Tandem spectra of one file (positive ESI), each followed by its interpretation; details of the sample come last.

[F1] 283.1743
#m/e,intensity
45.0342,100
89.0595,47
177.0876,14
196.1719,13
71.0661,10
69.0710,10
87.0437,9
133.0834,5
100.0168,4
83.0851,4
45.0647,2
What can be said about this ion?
Tentatively Hexaethylene glycol, OCCOCCOCCOCCOCCOCCO (C12H26O7, [M+H]+). Likely class: Organooxygen compounds. Estimated probability 0.68. Retention time: 2721 s.
Annotated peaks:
- 45.0342 C2H5O+
- 87.0437 C4H7O2+
- 89.0595 C4H9O2+
Ranked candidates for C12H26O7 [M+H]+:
- Hexaethylene glycol, OCCOCCOCCOCCOCCOCCO (0.68)
- other (0.32)

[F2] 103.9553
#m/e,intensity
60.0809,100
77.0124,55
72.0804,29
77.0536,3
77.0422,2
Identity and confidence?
No annotation. Retention time: 2725 s.

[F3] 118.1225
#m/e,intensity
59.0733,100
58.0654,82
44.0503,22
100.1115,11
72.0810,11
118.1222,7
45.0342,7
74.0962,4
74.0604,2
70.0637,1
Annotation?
Likely N,N-Diethylethanolamine, CCN(CC)CCO (C6H15NO, [M+H]+). Likely class: Organonitrogen compounds. Estimated probability 0.80. Retention time: 2727 s.
Annotated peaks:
- 44.0503 C2H6N+
- 45.0342 C2H5O+
- 58.0654 C3H8N+
- 72.0810 C4H10N+
- 100.1115 C6H14N+
- 118.1222 precursor
Ranked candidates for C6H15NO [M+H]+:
- N,N-Diethylethanolamine, CCN(CC)CCO (0.80)
- other (0.20)

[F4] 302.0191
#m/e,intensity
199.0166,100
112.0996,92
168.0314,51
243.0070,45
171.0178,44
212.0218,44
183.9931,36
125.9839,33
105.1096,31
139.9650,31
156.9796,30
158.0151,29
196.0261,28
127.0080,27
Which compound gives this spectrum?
Unknown. Retention time: 2728 s.

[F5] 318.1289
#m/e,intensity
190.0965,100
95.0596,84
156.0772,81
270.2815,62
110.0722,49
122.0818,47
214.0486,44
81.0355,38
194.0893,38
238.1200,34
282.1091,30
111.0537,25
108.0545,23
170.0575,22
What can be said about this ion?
Tentative composition C12H20N3O7+. Likely class: Carboxylic acids and derivatives. Estimated probability 0.71. Retention time: 2735 s.
Annotated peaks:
- 95.0596 C5H7N2+
- 108.0545 C5H6N3+
- 122.0818 C4H12NO3+
- 156.0772 C6H10N3O2+
- 170.0575 C8H10O4+•
- 190.0965 C10H12N3O+
- 238.1200 C11H16N3O3+
- 282.1091 C12H16N3O5+

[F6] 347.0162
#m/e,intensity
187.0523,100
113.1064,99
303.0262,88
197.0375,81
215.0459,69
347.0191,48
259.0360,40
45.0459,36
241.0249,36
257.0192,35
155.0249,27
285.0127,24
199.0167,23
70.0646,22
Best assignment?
Mass differences fit CO2 to 303.0262. By mass alone: 113.1064 C6H13N2+, 70.0646 C4H8N+. Formula candidates: C9H14N2NaO7P2+ (score 0.09, explains 85%). Retention time: 2739 s.

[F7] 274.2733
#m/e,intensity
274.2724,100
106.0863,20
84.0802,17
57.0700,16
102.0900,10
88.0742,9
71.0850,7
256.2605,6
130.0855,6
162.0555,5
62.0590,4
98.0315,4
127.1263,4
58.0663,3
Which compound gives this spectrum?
[M+H]+ of C16H35NO2; a weak lead is Lauryldiethanolamine, CCCCCCCCCCCCN(CCO)CCO or something close to it. This scan alone may not settle the call. Estimated probability 0.51. Retention time: 2739 s.
Annotated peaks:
- 57.0700 C4H9+
- 62.0590 C2H8NO+
- 71.0850 C5H11+
- 84.0802 C5H10N+
- 106.0863 C4H12NO2+
- 274.2724 precursor
Ranked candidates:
- Lauryldiethanolamine, CCCCCCCCCCCCN(CCO)CCO as [M+H]+ (0.51)
- Palmitic acid, CCCCCCCCCCCCCCCC(=O)O as [M+NH4]+ (0.09)
- Methyl pentadecanoate, CCCCCCCCCCCCCCC(=O)OC as [M+NH4]+ (0.03)
- other (0.37)

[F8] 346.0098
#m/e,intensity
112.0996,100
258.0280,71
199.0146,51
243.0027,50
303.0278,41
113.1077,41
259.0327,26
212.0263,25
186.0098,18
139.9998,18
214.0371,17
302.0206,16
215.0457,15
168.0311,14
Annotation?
Mass differences fit CO2 to 302.0206. By mass alone: 113.1077 C6H13N2+. Retention time: 2742 s.

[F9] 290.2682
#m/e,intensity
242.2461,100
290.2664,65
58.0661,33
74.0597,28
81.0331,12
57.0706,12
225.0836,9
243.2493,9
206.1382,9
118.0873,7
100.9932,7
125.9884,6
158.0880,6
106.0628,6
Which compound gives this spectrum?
Formula candidates: C16H36NO3+ (score 0.61, explains 54%). Under C16H36NO3+: peaks explained: 242.2461 C15H32NO+, 81.0331 C5H5O+, 74.0597 C3H8NO+, 58.0661 C3H8N+, 57.0706 C4H9+. Retention time: 2744 s.

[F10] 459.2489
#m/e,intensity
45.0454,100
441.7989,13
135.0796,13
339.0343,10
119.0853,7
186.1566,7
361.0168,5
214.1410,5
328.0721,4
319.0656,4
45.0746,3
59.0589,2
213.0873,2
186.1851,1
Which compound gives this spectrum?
By mass alone: 119.0853 C9H11+. Formula candidates: C25H35N2O6+ (score 0.12, explains 46%). Retention time: 2754 s.

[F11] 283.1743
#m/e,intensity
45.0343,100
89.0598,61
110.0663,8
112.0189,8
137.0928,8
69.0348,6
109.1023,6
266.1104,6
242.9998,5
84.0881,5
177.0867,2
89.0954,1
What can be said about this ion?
Likely Hexaethylene glycol, OCCOCCOCCOCCOCCOCCO (C12H26O7, [M+H]+). Likely class: Organooxygen compounds. This scan alone may not settle the call. Estimated probability 0.78. Retention time: 2756 s.
Annotated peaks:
- 45.0343 C2H5O+
- 89.0598 C4H9O2+ from *CCOCCO
Ranked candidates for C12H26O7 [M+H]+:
- Hexaethylene glycol, OCCOCCOCCOCCOCCOCCO (0.78)
- other (0.22)

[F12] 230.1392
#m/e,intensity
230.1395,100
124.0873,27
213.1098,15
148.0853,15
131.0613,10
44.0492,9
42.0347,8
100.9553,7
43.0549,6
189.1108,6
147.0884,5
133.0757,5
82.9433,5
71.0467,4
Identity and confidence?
Ion formula C12H16N5+; adduct and structure open. Likely class: Diazines. This scan alone may not settle the call. Estimated probability 0.91. Retention time: 2758 s.
Annotated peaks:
- 42.0347 C2H4N+
- 43.0549 C3H7+
- 44.0492 C2H6N+
- 124.0873 C6H10N3+
- 131.0613 C8H7N2+
- 133.0757 C8H9N2+
- 230.1395 precursor

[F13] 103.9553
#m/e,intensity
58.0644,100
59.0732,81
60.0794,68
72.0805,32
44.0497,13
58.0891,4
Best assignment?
No annotation. Retention time: 2758 s.

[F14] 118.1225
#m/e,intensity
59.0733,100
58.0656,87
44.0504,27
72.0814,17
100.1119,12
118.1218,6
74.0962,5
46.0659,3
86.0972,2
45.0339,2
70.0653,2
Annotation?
Likely N,N-Diethylethanolamine, CCN(CC)CCO (C6H15NO, [M+H]+). Likely class: Organonitrogen compounds. Estimated probability 0.80. Retention time: 2762 s.
Annotated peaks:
- 44.0504 C2H6N+
- 58.0656 C3H8N+
- 72.0814 C4H10N+
- 74.0962 C4H12N+
- 100.1119 C6H14N+
- 118.1218 precursor
Ranked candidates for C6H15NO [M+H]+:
- N,N-Diethylethanolamine, CCN(CC)CCO (0.80)
- other (0.20)

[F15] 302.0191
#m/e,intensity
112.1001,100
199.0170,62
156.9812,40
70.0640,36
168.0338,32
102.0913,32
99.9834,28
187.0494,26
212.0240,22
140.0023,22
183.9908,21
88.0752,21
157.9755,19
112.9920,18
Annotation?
By mass alone: 88.0752 C4H10NO+, 70.0640 C4H8N+. Retention time: 2763 s.

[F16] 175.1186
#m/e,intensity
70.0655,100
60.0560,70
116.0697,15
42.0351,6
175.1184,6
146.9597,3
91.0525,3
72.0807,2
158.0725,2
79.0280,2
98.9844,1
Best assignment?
Likely Arginine, NC(N)=NCCCC(N)C(=O)O (C6H14N4O2, [M+H]+). Likely class: Carboxylic acids and derivatives. Estimated probability 0.72. Retention time: 2766 s.
Annotated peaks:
- 70.0655 C4H8N+
- 116.0697 C5H10NO2+ from *CCCC(N)C(=O)O
- 175.1184 precursor
Ranked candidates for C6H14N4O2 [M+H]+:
- Arginine, NC(N)=NCCCC(N)C(=O)O (0.72)
- other (0.28)

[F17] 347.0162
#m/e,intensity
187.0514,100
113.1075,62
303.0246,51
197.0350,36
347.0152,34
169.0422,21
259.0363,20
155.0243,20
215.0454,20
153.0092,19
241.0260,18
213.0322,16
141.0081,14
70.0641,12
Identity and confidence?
By mass alone: 113.1075 C6H13N2+, 70.0641 C4H8N+. Retention time: 2771 s.

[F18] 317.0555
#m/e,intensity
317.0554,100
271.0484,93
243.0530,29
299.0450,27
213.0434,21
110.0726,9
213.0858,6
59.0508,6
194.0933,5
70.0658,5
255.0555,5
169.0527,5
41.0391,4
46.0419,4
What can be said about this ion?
Mass differences fit H2O to 299.0450. By mass alone: 70.0658 C4H8N+. Formula candidates: C10H13N4O6S+ (score 0.15, explains 86%). Retention time: 2775 s.

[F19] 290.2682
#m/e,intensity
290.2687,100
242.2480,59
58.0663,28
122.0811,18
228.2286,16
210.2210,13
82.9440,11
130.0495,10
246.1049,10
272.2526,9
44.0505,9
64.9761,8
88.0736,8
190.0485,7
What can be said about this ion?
Ion formula C16H36NO3+; adduct and structure open. Retention time: 2776 s.

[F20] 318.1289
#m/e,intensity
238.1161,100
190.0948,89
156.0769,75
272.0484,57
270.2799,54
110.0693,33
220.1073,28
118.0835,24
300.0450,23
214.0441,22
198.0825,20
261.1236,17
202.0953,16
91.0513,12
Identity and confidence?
Mass differences fit C6H10O5 to 156.0769. Formula candidates: C12H20N3O7+ (score 0.32, explains 52%). Retention time: 2777 s.

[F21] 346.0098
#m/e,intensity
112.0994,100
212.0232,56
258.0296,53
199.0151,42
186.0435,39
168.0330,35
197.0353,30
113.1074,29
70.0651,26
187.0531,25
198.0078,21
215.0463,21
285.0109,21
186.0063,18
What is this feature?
By mass alone: 113.1074 C6H13N2+, 70.0651 C4H8N+. Retention time: 2780 s.

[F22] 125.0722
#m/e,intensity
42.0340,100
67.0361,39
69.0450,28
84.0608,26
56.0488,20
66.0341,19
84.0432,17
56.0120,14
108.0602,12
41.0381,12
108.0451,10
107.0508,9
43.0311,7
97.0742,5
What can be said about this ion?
By mass alone: 108.0451 C6H6NO+, 69.0450 C3H5N2+, 66.0341 C4H4N+, 56.0488 C3H6N+, 42.0340 C2H4N+, 41.0381 C3H5+. Retention time: 2782 s.

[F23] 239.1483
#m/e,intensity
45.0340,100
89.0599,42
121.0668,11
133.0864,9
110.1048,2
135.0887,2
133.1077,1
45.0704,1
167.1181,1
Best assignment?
Likely pentaethylene glycol, OCCOCCOCCOCCOCCO or a close isomer (C10H22O6, [M+H]+). Likely class: Organooxygen compounds. Estimated probability 0.80. Retention time: 2784 s.
Annotated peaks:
- 45.0340 C2H5O+
- 89.0599 C4H9O2+
- 133.0864 C6H13O3+
Ranked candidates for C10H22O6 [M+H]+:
- pentaethylene glycol, OCCOCCOCCOCCOCCO (0.38)
- other (0.62)

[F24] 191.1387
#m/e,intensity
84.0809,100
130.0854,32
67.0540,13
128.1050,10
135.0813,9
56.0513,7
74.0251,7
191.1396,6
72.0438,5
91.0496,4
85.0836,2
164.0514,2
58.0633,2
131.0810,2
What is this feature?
Likely 2-amino-6-(2-hydroxyethylamino)hexanoic acid, NC(CCCCNCCO)C(=O)O (C8H18N2O3, [M+H]+). Likely class: Carboxylic acids and derivatives. Estimated probability 0.71. Retention time: 2786 s.
Annotated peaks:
- 67.0540 C5H7+
- 72.0438 C3H6NO+
- 84.0809 C5H10N+
- 91.0496 C2H7N2O2+
- 130.0854 C6H12NO2+ from *CCCCC(N)C(=O)O
- 191.1396 precursor
Ranked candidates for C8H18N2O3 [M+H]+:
- 2-amino-6-(2-hydroxyethylamino)hexanoic acid, NC(CCCCNCCO)C(=O)O (0.71)
- other (0.29)

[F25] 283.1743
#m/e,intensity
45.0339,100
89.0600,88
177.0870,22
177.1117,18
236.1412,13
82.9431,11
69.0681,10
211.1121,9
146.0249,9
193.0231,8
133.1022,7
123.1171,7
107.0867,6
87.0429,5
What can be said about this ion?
Tentatively Hexaethylene glycol, OCCOCCOCCOCCOCCOCCO (C12H26O7, [M+H]+). Likely class: Organooxygen compounds. This scan alone may not settle the call. Estimated probability 0.68. Retention time: 2787 s.
Annotated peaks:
- 45.0339 C2H5O+
- 87.0429 C4H7O2+
- 89.0600 C4H9O2+
- 123.1171 C9H15+
- 133.1022 C10H13+
- 177.1117 C8H17O4+
Ranked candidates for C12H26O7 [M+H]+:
- Hexaethylene glycol, OCCOCCOCCOCCOCCOCCO (0.68)
- other (0.32)

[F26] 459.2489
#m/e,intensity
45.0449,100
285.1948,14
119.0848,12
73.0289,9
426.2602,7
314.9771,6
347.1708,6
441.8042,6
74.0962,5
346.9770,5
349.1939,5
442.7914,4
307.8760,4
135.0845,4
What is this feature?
By mass alone: 119.0848 C9H11+, 74.0962 C4H12N+, 73.0289 C3H5O2+. Formula candidates: C25H35N2O6+ (score 0.17, explains 51%). Retention time: 2788 s.

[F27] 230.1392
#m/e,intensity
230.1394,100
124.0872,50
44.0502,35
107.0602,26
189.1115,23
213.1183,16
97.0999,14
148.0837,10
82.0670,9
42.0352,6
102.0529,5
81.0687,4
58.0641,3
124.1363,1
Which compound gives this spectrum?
Ion formula C12H16N5+; adduct and structure open. Likely class: Diazines. This scan alone may not settle the call. Estimated probability 0.92. Retention time: 2790 s.
Annotated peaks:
- 44.0502 C2H6N+
- 58.0641 C3H8N+
- 107.0602 C6H7N2+
- 124.0872 C6H10N3+
- 230.1394 precursor

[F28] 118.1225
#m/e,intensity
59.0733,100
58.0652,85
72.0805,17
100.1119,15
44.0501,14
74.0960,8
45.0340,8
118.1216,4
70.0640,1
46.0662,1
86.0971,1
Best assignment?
Likely N,N-Diethylethanolamine, CCN(CC)CCO (C6H15NO, [M+H]+). Likely class: Organonitrogen compounds. Estimated probability 0.80. Retention time: 2797 s.
Annotated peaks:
- 44.0501 C2H6N+
- 45.0340 C2H5O+
- 58.0652 C3H8N+
- 72.0805 C4H10N+
- 74.0960 C4H12N+
- 100.1119 C6H14N+
- 118.1216 precursor
Ranked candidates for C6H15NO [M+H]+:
- N,N-Diethylethanolamine, CCN(CC)CCO (0.80)
- other (0.20)

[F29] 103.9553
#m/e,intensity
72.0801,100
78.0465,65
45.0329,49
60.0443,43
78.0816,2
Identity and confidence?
No confident match or formula. Retention time: 2803 s.

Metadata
Species: Homo sapiens
Instrument: 6545 Q-TOF LC/MS
Study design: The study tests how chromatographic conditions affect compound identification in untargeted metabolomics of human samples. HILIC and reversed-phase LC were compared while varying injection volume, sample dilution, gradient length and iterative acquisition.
Sample: dose: 12 uL injection
Study: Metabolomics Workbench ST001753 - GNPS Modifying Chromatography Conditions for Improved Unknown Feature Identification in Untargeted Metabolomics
